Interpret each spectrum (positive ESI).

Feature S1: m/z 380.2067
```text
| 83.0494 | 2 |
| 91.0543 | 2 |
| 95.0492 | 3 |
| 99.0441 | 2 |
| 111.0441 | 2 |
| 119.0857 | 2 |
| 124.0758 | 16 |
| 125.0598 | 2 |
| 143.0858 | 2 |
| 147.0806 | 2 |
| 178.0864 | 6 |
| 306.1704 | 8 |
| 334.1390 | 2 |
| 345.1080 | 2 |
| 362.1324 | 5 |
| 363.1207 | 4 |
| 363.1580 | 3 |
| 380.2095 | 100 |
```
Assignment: Formula candidates: C20H30NO6+ 0.82. Top candidate: [M+H]+ of C20H29NO6. Assuming C20H30NO6+: assigned ions: 306.1704 C17H24NO4+, 178.0864 C10H12NO2+, 147.0806 C10H11O+, 143.0858 C11H11+, 125.0598 C7H9O2+, 124.0758 C7H10NO+, 119.0857 C9H11+, 111.0441 C6H7O2+, 99.0441 C5H7O2+, 95.0492 C6H7O+, 91.0543 C7H7+, 83.0494 C5H7O+. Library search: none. RT = 1.0 min

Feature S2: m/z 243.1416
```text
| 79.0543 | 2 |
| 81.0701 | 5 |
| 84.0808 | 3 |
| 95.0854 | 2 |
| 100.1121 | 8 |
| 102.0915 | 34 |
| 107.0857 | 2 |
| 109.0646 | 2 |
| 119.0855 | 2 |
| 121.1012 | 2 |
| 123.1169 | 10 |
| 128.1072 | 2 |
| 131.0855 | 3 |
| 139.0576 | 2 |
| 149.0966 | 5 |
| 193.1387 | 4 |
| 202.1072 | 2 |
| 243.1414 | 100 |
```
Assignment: Small ions: 123.1169 C9H15+, 121.1012 C9H13+, 107.0857 C8H11+, 102.0915 C5H12NO+, 95.0854 C7H11+, 84.0808 C5H10N+, 81.0701 C6H9+, 79.0543 C6H7+. No confident formula. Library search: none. RT = 0.9 min

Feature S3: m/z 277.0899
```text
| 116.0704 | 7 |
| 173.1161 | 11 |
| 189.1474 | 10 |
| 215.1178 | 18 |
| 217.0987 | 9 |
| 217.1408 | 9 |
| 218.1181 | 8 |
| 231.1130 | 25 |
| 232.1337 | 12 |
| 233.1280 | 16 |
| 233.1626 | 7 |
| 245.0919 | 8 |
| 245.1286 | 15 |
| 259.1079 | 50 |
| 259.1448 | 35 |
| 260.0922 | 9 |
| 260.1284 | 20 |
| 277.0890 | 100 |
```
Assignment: Likely calcium adduct ion: CaC9H21N2O3S+. (p = 0.51). RT = 0.8 min

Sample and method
Acquired on: Q Exactive
Study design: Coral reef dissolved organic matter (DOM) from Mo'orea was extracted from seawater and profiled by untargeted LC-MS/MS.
Method: Q Exactive LC-MS/MS, PPL extract
Run type: standard
Title: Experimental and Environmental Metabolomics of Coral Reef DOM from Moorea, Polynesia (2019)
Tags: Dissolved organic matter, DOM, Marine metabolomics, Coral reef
